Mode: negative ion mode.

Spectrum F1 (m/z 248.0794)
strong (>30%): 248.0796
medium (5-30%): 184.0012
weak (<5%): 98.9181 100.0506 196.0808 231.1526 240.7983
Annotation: Tentative formulas, best first: C10H18NO2S2-, score 0.16.

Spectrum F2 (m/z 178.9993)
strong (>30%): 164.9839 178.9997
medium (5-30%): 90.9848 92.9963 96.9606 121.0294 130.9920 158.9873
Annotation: Tentative formulas, best first: C9H7S2-, score 0.14.

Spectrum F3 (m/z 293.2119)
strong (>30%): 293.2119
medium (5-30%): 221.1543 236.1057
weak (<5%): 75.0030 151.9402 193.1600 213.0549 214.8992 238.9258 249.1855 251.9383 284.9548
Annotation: Ion C18H29O3-, likely [M-H]- of C18H30O3; structure open.

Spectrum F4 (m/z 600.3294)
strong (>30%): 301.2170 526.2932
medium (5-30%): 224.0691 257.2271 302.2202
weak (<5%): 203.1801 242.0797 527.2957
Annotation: A weak lead: LPC 20:5, C28H48NO7P, [M+CH3COO]-. Confidence 0.52.
Fragment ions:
526.2932 C27H45NO7P- (loss of C3H6O2)
301.2170 C20H29O2-
257.2271 C19H29-
242.0797 C7H17NO6P-
224.0691 C7H15NO5P-

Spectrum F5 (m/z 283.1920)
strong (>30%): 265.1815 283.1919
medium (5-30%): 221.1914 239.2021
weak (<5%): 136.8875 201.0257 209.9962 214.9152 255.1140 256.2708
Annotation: Ion C16H27O4-, likely [M-H]- of C16H28O4; structure open. Likely class: Fatty Acyls. Confidence 0.99.
Fragment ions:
283.1919 C16H27O4- (precursor)
265.1815 C16H25O3- (loss of H2O)
239.2021 C15H27O2- (loss of CO2)
221.1914 C15H25O- (loss of CH2O3)

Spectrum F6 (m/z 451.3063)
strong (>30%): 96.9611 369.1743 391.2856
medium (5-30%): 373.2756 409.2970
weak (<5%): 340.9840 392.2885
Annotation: Ion formula C26H43O6-; adduct and structure open. Much of the strong signal is not assigned to this ion.

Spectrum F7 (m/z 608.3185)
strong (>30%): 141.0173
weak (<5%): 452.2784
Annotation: Tentative formulas, best first: C30H46N3O10-, score 0.11.

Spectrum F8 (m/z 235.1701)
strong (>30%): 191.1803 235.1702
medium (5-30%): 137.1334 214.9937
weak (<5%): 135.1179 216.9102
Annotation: A weak lead: FA 15:3, C15H24O2, [M-H]-. Confidence 0.58.
Fragment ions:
235.1702 C15H23O2- (precursor)
191.1803 C14H23- (loss of CO2)
137.1334 C10H17- (loss of C5H6O2)

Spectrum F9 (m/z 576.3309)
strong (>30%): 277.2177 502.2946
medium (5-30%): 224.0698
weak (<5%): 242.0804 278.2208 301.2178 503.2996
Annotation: Ion C28H51NO9P-, likely [M+CH3COO]- of C26H48NO7P; structure open. Likely class: Glycerophospholipids. Confidence 0.84.
Fragment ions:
502.2946 C25H45NO7P- (loss of C3H6O2)
277.2177 C18H29O2-
224.0698 C7H15NO5P-

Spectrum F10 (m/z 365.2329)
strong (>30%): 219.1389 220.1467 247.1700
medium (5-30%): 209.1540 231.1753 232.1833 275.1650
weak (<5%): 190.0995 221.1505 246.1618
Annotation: Ion C21H33O5-, likely [M-H]- of C21H34O5; structure open. Confidence 0.78.
Fragment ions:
275.1650 C17H23O3- (loss of C4H10O2)
247.1700 C16H23O2-
232.1833 C16H24O-•
231.1753 C16H23O-
220.1467 C14H20O2-•
219.1389 C14H19O2-
209.1540 C13H21O2-

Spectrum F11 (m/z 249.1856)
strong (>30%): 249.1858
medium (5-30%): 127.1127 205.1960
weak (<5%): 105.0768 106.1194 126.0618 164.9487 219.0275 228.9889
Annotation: Ion C16H25O2-, likely [M-H]- of C16H26O2; structure open. Confidence 0.87.
Fragment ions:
249.1858 C16H25O2- (precursor)
205.1960 C15H25- (loss of CO2)
127.1127 C8H15O-

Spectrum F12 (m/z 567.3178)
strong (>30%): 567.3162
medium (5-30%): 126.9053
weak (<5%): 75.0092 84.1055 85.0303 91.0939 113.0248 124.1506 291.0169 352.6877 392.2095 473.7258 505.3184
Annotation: Tentative composition C30H47O10-.

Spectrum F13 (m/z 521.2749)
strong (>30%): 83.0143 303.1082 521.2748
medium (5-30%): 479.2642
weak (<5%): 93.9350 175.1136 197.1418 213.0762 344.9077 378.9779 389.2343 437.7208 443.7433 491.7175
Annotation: Tentative formulas, best first: C28H41O9-, score 0.87. Top candidate: [M-H]- of C28H42O9. Assuming C28H41O9-: assigned ions: 479.2642 C26H39O8-, 303.1082 C13H19O8-, 83.0143 C4H3O2-.

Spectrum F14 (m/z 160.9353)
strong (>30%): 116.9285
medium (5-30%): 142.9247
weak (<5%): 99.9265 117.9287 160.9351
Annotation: Likely inorganic or metal-containing ion. Confidence 0.80.

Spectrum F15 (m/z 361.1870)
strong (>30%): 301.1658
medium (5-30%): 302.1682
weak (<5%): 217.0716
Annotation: Tentative composition C17H29O8-. Confidence 0.89.
Fragment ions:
301.1658 C15H25O6- (loss of C2H4O2)

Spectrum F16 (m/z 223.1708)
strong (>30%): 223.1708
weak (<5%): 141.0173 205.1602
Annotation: Tentative composition C14H23O2-. Confidence 0.88.
Fragment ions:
223.1708 C14H23O2- (precursor)
205.1602 C14H21O- (loss of H2O)

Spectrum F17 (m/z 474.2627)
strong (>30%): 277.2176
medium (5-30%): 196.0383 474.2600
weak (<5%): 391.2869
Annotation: A weak lead: LPE 18:3, C23H42NO7P, [M-H]-. Confidence 0.50.
Fragment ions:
474.2600 C23H41NO7P- (precursor)
277.2176 C18H29O2-
196.0383 C5H11NO5P-

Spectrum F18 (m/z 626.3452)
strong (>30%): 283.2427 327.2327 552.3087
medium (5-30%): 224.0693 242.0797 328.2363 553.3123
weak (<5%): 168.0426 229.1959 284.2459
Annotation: A weak lead: LPC 22:6, C30H50NO7P, [M+CH3COO]-. Confidence 0.53.
Fragment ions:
552.3087 C29H47NO7P- (loss of C3H6O2)
327.2327 C22H31O2-
283.2427 C21H31-
242.0797 C7H17NO6P-
224.0693 C7H15NO5P-

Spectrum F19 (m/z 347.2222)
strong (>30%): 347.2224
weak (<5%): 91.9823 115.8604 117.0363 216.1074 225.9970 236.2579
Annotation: Tentative composition C21H31O4-.

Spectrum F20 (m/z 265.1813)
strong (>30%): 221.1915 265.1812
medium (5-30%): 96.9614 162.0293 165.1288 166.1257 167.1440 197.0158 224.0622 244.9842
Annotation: Ion C16H25O3-, likely [M-H]- of C16H26O3; structure open. Confidence 0.78.
Ranked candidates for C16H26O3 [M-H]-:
4-hydroxy-6-undecylpyran-2-one, CCCCCCCCCCCc1cc(O)cc(=O)o1 (0.14)
4-hydroxy-6-(2-methyldecyl)-pyran-2-one, CCCCCCCCC(C)Cc1cc(O)cc(=O)o1 (0.08)
other (0.78)
Fragment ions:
265.1812 C16H25O3- (precursor)
221.1915 C15H25O- (loss of CO2)
167.1440 C11H19O- (loss of C5H6O2)
165.1288 C11H17O-

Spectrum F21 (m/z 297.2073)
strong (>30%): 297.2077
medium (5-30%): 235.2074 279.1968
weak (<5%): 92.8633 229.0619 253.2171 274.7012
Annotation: Ion C17H29O4-, likely [M-H]- of C17H30O4; structure open. Confidence 0.98.
Fragment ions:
297.2077 C17H29O4- (precursor)
279.1968 C17H27O3- (loss of H2O)
253.2171 C16H29O2- (loss of CO2)
235.2074 C16H27O- (loss of CH2O3)

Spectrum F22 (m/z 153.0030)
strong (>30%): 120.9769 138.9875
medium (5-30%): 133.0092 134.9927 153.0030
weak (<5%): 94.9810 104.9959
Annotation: Likely inorganic or metal-containing ion. Confidence 0.80.

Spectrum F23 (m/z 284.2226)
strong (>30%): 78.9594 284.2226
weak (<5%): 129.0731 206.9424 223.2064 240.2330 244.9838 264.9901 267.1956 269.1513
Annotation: Ion C16H30NO3-, likely [M-H]- of C16H31NO3; structure open.

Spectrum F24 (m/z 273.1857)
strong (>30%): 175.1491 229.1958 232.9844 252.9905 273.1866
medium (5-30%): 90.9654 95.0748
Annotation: Ion C18H25O2-, likely [M-H]- of C18H26O2; structure open. Confidence 0.89.
Fragment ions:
273.1866 C18H25O2- (precursor)
229.1958 C17H25- (loss of CO2)
175.1491 C13H19- (loss of C5H6O2)

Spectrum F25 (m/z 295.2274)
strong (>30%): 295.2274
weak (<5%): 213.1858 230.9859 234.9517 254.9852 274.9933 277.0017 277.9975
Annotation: Ion C18H31O3-, likely [M-H]- of C18H32O3; structure open.
